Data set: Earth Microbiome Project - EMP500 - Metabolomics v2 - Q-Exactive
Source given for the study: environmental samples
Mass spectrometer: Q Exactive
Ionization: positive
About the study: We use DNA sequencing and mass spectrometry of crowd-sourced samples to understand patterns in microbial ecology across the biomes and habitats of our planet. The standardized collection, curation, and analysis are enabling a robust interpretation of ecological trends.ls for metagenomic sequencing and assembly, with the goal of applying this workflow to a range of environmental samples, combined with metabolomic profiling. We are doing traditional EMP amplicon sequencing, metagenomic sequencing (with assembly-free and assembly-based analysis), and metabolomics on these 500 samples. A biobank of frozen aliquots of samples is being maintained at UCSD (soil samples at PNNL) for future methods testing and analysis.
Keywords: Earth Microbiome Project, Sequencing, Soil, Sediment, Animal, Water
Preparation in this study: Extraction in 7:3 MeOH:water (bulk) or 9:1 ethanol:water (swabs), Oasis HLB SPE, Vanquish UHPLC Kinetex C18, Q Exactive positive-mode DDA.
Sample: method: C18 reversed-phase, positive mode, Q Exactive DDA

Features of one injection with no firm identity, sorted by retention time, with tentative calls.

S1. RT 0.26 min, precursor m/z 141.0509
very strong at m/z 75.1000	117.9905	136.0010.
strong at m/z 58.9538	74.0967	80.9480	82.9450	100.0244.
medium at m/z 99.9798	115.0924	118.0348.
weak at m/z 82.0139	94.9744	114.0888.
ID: Reads as magnesium adduct ion (MgC4H9N2O2+). A better scan would help confirm this. Estimated probability 0.75.

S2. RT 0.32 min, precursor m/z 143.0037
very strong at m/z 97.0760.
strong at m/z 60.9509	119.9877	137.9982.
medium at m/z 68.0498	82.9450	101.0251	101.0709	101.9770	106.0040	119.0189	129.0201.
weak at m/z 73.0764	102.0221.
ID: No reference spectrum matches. No formula scored well.

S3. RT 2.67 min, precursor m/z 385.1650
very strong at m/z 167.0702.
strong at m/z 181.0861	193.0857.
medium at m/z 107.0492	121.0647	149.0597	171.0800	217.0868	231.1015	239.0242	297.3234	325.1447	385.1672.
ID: Ion formula probably C22H25O6+. Estimated probability 0.60.
Ranked candidates: COc1cc(C=CC=CC=Cc2cc(OC)c(O)c(OC)c2)cc(OC)c1O as [M+H]+: 0.28 | COCC=Cc1cc(OC)c2c(c1)C(CO)C(c1cc(OC)c(O)c(OC)c1)O2 as [M+H-H2O]+: 0.07 | other: 0.65
Assigned peaks: 107.0492: C7H7O+ | 121.0647: C8H9O+ | 149.0597: C9H9O2+ | 167.0702: C9H11O3+ | 171.0800: C12H11O+ | 181.0861: C10H13O3+ | 193.0857: C11H13O3+ (C11H12O3 lost) | 217.0868: C13H13O3+ (C9H12O3 lost) | 231.1015: C14H15O3+ (C8H10O3 lost) | 385.1672: precursor

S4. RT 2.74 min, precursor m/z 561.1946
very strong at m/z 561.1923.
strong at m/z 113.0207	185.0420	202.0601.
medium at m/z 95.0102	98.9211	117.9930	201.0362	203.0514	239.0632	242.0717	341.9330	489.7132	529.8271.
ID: C26H34NaO12+; most likely C26H34O12 as [M+Na]+. No structure assigned. Estimated probability 0.83.
Ranked candidates for C26H34O12 [M+Na]+: COc1ccc(C(OC2OC(CO)C(O)C(O)C2O)C(CO)Oc2ccc(C=CCO)cc2OC)cc1O: 0.22 | other: 0.78
Assigned peaks: 95.0102: C3H4NaO2+ | 113.0207: C3H6NaO3+ | 185.0420: C6H10NaO5+ | 201.0362: C6H10NaO6+ | 202.0601: C10H11NaO3+• | 561.1923: precursor

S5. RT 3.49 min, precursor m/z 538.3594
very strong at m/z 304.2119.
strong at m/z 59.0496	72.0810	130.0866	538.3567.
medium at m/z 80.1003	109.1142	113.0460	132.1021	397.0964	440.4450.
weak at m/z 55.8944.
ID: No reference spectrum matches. Tentative formulas, best first: C26H52NO10+, score 0.74. Under C26H52NO10+: fragments: 304.2119 C15H30NO5+, 59.0496 C3H7O+.

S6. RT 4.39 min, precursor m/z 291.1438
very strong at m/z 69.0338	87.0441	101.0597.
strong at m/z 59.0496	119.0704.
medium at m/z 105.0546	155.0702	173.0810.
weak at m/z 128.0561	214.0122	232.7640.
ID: Tentatively COC(=O)CC(C)OC(=O)CC(C)OC(=O)CC(C)O (C13H22O7, [M+H]+). Estimated probability 0.54.
Ranked candidates for C13H22O7 [M+H]+: COC(=O)CC(C)OC(=O)CC(C)OC(=O)CC(C)O: 0.54 | 3-[3-(4-hydroxybutanoyloxy)pentanoyloxy]butanoic acid, CCC(CC(=O)OC(C)CC(=O)O)OC(=O)CCCO: 0.04 | other: 0.42
Assigned peaks: 59.0496: C3H7O+ | 69.0338: C4H5O+ | 87.0441: C4H7O2+ | 101.0597: C5H9O2+ (C8H14O5 lost) | 105.0546: C4H9O3+ (C9H14O4 lost) | 119.0704: C5H11O3+ (C8H12O4 lost) | 155.0702: C8H11O3+ (C5H12O4 lost) | 173.0810: C8H13O4+ (C5H10O3 lost)

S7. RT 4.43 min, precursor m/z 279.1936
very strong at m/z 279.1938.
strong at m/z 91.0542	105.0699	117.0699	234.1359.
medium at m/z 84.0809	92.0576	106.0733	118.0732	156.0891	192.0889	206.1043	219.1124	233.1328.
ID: Composition C20H24N+; not identified further. The selected precursor is its M+1 isotope peak.

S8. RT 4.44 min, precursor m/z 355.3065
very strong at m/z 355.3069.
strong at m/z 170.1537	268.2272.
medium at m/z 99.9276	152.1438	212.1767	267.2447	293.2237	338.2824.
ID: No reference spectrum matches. Tentative formulas, best first: C19H39N4O2+, score 0.84. If right, neutral C19H38N4O2, [M+H]+. Under C19H39N4O2+: peaks explained: 268.2272 C16H30NO2+, 212.1767 C11H22N3O+, 170.1537 C10H20NO+, 152.1438 C10H18N+.

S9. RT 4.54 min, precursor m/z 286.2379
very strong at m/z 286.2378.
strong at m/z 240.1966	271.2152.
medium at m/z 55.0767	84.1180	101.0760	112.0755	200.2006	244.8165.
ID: Ion formula probably C16H32NO3+. Estimated probability 0.75.
Assigned peaks: 112.0755: C6H10NO+ (C10H22O2 lost) | 200.2006: C12H26NO+ (C4H6O2 lost) | 240.1966: C14H26NO2+ (C2H6O lost) | 286.2378: precursor

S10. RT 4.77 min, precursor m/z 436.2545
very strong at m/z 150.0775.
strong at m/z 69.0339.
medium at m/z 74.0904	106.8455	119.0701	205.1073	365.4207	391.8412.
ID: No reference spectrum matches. No formula scored well. Small ions: 150.0775 C6H8N5+, 119.0701 C5H11O3+, 69.0339 C4H5O+.

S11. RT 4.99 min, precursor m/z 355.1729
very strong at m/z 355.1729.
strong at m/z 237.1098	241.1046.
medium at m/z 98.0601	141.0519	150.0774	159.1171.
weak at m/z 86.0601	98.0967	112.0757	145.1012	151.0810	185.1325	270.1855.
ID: C16H28NaO7+; most likely C16H28O7 as [M+Na]+. No structure assigned. Estimated probability 0.76.
Ranked candidates for C16H28O7 [M+Na]+: COC(=O)C(OC(=O)C(OC(=O)C(O)C(C)C)C(C)C)C(C)C: 0.17 | other: 0.83
Assigned peaks: 141.0519: C5H10NaO3+ | 145.1012: C11H13+ | 159.1171: C12H15+ (C4H13NaO7 lost) | 185.1325: C14H17+ (C2H11NaO7 lost) | 237.1098: C11H18NaO4+ (C5H10O3 lost) | 241.1046: C10H18NaO5+ (C6H10O2 lost) | 355.1729: precursor

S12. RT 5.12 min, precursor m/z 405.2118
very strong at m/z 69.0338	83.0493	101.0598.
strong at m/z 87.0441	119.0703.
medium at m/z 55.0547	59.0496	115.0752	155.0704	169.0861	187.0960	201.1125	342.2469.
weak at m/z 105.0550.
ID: Ion formula probably C19H33O9+. Estimated probability 0.51.
Assigned peaks: 55.0547: C4H7+ | 59.0496: C3H7O+ | 69.0338: C4H5O+ | 83.0493: C5H7O+ | 87.0441: C4H7O2+ | 101.0598: C5H9O2+ | 115.0752: C6H11O2+ | 119.0703: C5H11O3+ | 155.0704: C8H11O3+ | 169.0861: C9H13O3+ | 187.0960: C9H15O4+ | 201.1125: C10H17O4+

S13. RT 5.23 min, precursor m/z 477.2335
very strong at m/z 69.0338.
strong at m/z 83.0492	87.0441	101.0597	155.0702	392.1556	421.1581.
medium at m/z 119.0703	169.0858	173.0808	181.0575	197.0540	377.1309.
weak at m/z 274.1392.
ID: C22H37O11+; most likely C22H36O11 as [M+H]+. No structure assigned. Likely class: Carboxylic acids and derivatives. Estimated probability 0.87.
Assigned peaks: 69.0338: C4H5O+ | 83.0492: C5H7O+ | 87.0441: C4H7O2+ | 101.0597: C5H9O2+ | 119.0703: C5H11O3+ | 155.0702: C8H11O3+ | 169.0858: C9H13O3+ | 173.0808: C8H13O4+

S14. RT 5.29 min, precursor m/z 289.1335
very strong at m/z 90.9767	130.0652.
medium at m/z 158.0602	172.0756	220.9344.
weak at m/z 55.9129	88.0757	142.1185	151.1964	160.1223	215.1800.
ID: C19H17N2O+; most likely C19H16N2O as [M+H]+. No structure assigned. Estimated probability 0.72.
Ranked candidates for C19H16N2O [M+H]+: Malassezione, O=C(Cc1c[nH]c2ccccc12)Cc1c[nH]c2ccccc12: 0.30 | CC(=O)N1C=Cc2ccccc2C1c1c[nH]c2ccccc12: 0.03 | other: 0.67
Assigned peaks: 130.0652: C9H8N+ (C10H9NO lost) | 158.0602: C10H8NO+ (C9H9N lost) | 172.0756: C11H10NO+ (C8H7N lost)

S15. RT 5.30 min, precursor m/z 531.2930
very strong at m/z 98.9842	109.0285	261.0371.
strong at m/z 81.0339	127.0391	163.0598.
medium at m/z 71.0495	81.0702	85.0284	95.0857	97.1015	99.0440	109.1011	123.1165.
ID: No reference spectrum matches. Tentative formulas, best first: C23H48O11P+, score 0.39; C28H44NaO8+, score 0.30. Small ions: 127.0391 C6H7O3+, 123.1165 C9H15+, 109.1011 C8H13+, 109.0285 C6H5O2+, 99.0440 C5H7O2+, 97.1015 C7H13+, 95.0857 C7H11+, 85.0284 C4H5O2+, 81.0702 C6H9+, 81.0339 C5H5O+, 71.0495 C4H7O+.

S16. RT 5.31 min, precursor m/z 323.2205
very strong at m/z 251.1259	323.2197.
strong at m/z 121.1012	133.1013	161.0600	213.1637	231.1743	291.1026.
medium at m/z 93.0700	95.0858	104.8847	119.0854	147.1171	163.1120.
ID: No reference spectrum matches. No formula scored well. Small ions: 163.1120 C11H15O+, 147.1171 C11H15+, 133.1013 C10H13+, 121.1012 C9H13+, 119.0854 C9H11+, 95.0858 C7H11+, 93.0700 C7H9+.

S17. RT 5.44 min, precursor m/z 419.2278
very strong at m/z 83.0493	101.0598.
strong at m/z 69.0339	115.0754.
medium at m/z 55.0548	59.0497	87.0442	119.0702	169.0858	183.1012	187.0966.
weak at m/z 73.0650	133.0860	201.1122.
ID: C20H35O9+; most likely C20H34O9 as [M+H]+. No structure assigned. Estimated probability 0.82.
Assigned peaks: 55.0548: C4H7+ | 59.0497: C3H7O+ | 69.0339: C4H5O+ | 83.0493: C5H7O+ | 87.0442: C4H7O2+ | 101.0598: C5H9O2+ | 115.0754: C6H11O2+ | 119.0702: C5H11O3+ | 169.0858: C9H13O3+ | 183.1012: C10H15O3+ | 187.0966: C9H15O4+

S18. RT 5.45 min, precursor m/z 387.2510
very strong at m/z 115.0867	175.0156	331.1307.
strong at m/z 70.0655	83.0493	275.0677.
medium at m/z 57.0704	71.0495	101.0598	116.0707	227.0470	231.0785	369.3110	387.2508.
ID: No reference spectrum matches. No formula scored well. Small ions: 116.0707 C5H10NO2+, 115.0867 C5H11N2O+, 101.0598 C5H9O2+, 83.0493 C5H7O+, 71.0495 C4H7O+, 70.0655 C4H8N+, 57.0704 C4H9+. Commonly read as 70.0655 (proline immonium), though other structures fit.

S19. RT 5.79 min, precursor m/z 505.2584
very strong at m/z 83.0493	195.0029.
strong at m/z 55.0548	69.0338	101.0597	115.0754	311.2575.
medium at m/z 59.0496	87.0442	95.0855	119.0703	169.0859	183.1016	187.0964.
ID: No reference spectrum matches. No formula scored well. Small ions: 115.0754 C6H11O2+, 101.0597 C5H9O2+, 95.0855 C7H11+, 87.0442 C4H7O2+, 83.0493 C5H7O+, 69.0338 C4H5O+, 55.0548 C4H7+.

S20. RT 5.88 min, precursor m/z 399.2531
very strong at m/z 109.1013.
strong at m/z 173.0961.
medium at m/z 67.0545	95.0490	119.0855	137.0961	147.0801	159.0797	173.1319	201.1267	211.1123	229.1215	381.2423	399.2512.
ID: C25H35O4+; most likely C25H34O4 as [M+H]+. No structure assigned. Likely class: Prenol lipids. Estimated probability 0.85.
Ranked candidates for C25H34O4 [M+H]+: Apo-12a(2)-fucoxanthinal, CC(C=O)=CC=CC=C(C)C=CC=C(C)C(=O)CC12OC1(C)CC(O)CC2(C)C: 0.35 | CC(C=O)=CC=CC=C(C)C=CC=C(C)C(O)=CC(=O)C1(C)CC(O)CC1(C)C: 0.22 | other: 0.43
Assigned peaks: 67.0545: C5H7+ | 95.0490: C6H7O+ | 109.1013: C8H13+ | 119.0855: C9H11+ | 137.0961: C9H13O+ | 147.0801: C10H11O+ | 159.0797: C11H11O+ | 173.0961: C12H13O+ | 173.1319: C13H17+ | 201.1267: C14H17O+ (C11H18O3 lost) | 211.1123: C15H15O+ (C10H20O3 lost) | 229.1215: C15H17O2+ (C10H18O2 lost) | 381.2423: C25H33O3+ (H2O lost) | 399.2512: precursor

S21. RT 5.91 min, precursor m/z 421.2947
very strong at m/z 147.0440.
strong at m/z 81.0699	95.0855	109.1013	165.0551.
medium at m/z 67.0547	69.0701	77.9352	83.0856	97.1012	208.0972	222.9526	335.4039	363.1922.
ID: Tentatively O=C(C=Cc1ccc(O)cc1)OC(CCCCCCO)CCCCCCCCCO or a related isomer (C25H40O5, [M+H]+). Estimated probability 0.51.
Ranked candidates for C25H40O5 [M+H]+: O=C(C=Cc1ccc(O)cc1)OC(CCCCCCO)CCCCCCCCCO: 0.32 | other: 0.68
Assigned peaks: 67.0547: C5H7+ | 69.0701: C5H9+ | 81.0699: C6H9+ | 83.0856: C6H11+ | 95.0855: C7H11+ | 97.1012: C7H13+ | 109.1013: C8H13+ | 147.0440: C9H7O2+ | 165.0551: C9H9O3+

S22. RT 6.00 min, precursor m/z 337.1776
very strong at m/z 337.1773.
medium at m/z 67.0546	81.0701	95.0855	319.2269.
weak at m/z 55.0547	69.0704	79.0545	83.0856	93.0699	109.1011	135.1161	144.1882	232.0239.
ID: Ion formula probably C20H26NaO3+. This ion alone may not settle the call. Estimated probability 0.84.
Assigned peaks: 55.0547: C4H7+ | 67.0546: C5H7+ | 69.0704: C5H9+ | 79.0545: C6H7+ | 81.0701: C6H9+ | 83.0856: C6H11+ | 93.0699: C7H9+ | 95.0855: C7H11+ | 109.1011: C8H13+ | 135.1161: C10H15+ | 337.1773: precursor

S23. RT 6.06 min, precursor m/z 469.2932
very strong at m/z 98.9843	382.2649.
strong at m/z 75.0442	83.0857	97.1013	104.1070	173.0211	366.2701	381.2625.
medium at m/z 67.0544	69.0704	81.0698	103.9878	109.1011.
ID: Composition C22H46O8P+; not identified further. Likely class: Glycerophospholipids. Estimated probability 0.97.
Assigned peaks: 67.0544: C5H7+ | 69.0704: C5H9+ | 75.0442: C3H7O2+ | 81.0698: C6H9+ | 83.0857: C6H11+ | 97.1013: C7H13+ | 98.9843: H4O4P+ | 109.1011: C8H13+ | 173.0211: C3H10O6P+ | 381.2625: C22H37O5+ (H9O3P lost)

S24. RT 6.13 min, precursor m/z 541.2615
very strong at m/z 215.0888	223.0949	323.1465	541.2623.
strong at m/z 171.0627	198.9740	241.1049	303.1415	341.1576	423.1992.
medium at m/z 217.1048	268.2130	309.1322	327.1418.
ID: C25H42NaO11+; most likely C25H42O11 as [M+Na]+. No structure assigned. A better scan would help confirm this. Estimated probability 0.77.
Assigned peaks: 171.0627: C6H12NaO4+ | 215.0888: C8H16NaO5+ | 217.1048: C8H18NaO5+ | 223.0949: C10H16NaO4+ | 241.1049: C10H18NaO5+ | 303.1415: C12H24NaO7+ | 323.1465: C15H24NaO6+ | 327.1418: C14H24NaO7+ | 341.1576: C15H26NaO7+ | 423.1992: C20H32NaO8+ (C5H10O3 lost) | 541.2623: precursor

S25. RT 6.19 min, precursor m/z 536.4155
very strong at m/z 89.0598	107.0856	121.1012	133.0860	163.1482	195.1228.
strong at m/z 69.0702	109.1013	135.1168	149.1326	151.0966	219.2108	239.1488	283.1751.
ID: C28H58NO8+; most likely C28H54O8 as [M+NH4]+. No structure assigned. Estimated probability 0.76.
Assigned peaks: 69.0702: C5H9+ | 107.0856: C8H11+ | 109.1013: C8H13+ | 121.1012: C9H13+ | 135.1168: C10H15+ | 149.1326: C11H17+ | 151.0966: C6H15O4+ | 163.1482: C12H19+ | 195.1228: C8H19O5+ | 219.2108: C16H27+ | 239.1488: C10H23O6+ | 283.1751: C12H27O7+

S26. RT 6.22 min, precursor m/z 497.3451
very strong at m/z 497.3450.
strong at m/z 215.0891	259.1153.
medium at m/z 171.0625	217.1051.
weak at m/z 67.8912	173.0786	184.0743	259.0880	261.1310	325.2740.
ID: Ion formula probably C26H50NaO7+. Estimated probability 0.64.
Assigned peaks: 171.0625: C6H12NaO4+ | 173.0786: C6H14NaO4+ | 215.0891: C8H16NaO5+ | 217.1051: C8H18NaO5+ | 259.1153: C10H20NaO6+ | 261.1310: C10H22NaO6+ | 325.2740: C20H37O3+ (C6H13NaO4 lost) | 497.3450: precursor

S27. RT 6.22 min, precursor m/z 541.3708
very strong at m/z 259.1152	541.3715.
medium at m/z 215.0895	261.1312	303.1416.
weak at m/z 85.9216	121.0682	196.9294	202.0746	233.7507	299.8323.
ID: C28H54NaO8+; most likely C28H54O8 as [M+Na]+. No structure assigned. This ion alone may not settle the call. Estimated probability 0.71.
Assigned peaks: 215.0895: C8H16NaO5+ | 259.1152: C10H20NaO6+ | 261.1312: C10H22NaO6+ | 303.1416: C12H24NaO7+ | 541.3715: precursor

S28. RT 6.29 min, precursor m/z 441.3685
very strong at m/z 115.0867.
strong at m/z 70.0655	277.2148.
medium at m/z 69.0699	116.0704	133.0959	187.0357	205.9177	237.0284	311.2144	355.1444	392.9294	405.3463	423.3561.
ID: C25H49N2O4+; most likely C25H48N2O4 as [M+H]+. No structure assigned. Likely class: Carboxylic acids and derivatives. A better scan would help confirm this. Estimated probability 0.90.
Assigned peaks: 69.0699: C5H9+ | 70.0655: C4H8N+ | 115.0867: C5H11N2O+ | 116.0704: C5H10NO2+

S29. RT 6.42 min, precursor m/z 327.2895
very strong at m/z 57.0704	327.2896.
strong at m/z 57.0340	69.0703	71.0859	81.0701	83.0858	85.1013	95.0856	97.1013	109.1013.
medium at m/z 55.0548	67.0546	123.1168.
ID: A weak lead: MG 17:0, C20H40O4, [M+H-H2O]+. Estimated probability 0.51.
Assigned peaks: 55.0548: C4H7+ | 57.0340: C3H5O+ | 57.0704: C4H9+ | 67.0546: C5H7+ | 69.0703: C5H9+ | 71.0859: C5H11+ | 81.0701: C6H9+ | 83.0858: C6H11+ | 85.1013: C6H13+ | 95.0856: C7H11+ | 97.1013: C7H13+ | 109.1013: C8H13+ | 123.1168: C9H15+ | 327.2896: precursor
